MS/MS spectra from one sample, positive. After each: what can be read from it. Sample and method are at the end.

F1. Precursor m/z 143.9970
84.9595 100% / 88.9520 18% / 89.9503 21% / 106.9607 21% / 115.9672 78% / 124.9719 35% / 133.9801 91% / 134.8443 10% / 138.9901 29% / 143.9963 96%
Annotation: Reads as inorganic or metal-containing ion. (p = 0.80). Eluted at 264 s.

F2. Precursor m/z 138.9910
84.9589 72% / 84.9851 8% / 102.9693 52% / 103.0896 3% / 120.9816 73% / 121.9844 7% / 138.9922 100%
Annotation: Reads as calcium adduct ion (CaCH7O5+). (p = 0.79). Eluted at 267 s.

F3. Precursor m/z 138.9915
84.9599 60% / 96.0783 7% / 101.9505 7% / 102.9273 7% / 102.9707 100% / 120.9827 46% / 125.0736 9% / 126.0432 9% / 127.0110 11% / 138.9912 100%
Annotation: Reads as calcium adduct ion (CaCH7O5+). (p = 0.79). Eluted at 268 s.

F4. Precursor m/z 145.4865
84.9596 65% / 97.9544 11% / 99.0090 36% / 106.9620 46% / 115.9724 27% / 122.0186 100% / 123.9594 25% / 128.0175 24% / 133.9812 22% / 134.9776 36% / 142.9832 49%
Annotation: Reads as inorganic or metal-containing ion. This scan alone may not settle the call. (p = 0.62). Eluted at 271 s.

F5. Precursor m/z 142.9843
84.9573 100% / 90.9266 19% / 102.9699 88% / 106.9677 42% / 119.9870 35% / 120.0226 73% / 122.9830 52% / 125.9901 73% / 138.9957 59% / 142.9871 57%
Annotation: Reads as inorganic or metal-containing ion. (p = 0.80). Eluted at 271 s.

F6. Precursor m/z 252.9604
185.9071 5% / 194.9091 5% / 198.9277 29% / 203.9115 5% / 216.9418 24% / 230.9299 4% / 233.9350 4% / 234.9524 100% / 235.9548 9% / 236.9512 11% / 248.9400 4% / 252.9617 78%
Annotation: Reads as inorganic or metal-containing ion. (p = 0.80). Eluted at 273 s.

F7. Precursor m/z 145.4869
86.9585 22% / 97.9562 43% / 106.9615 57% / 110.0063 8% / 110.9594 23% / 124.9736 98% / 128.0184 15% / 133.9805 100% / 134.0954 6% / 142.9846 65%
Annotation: Reads as inorganic or metal-containing ion. (p = 0.80). Eluted at 274 s.

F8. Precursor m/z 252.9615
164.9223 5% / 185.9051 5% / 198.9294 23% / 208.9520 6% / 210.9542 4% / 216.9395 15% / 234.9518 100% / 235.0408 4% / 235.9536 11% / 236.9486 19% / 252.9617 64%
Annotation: Reads as inorganic or metal-containing ion. (p = 0.80). Eluted at 275 s.

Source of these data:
Source: Homo sapiens
Acquired on: maXis
This injection: extract: ethanol-water 1:1; method: C18 reverse phase, ESI positive, maXis; material: facial skin swab; clinical group: healthy
Title: Shiseido skin samples
Repository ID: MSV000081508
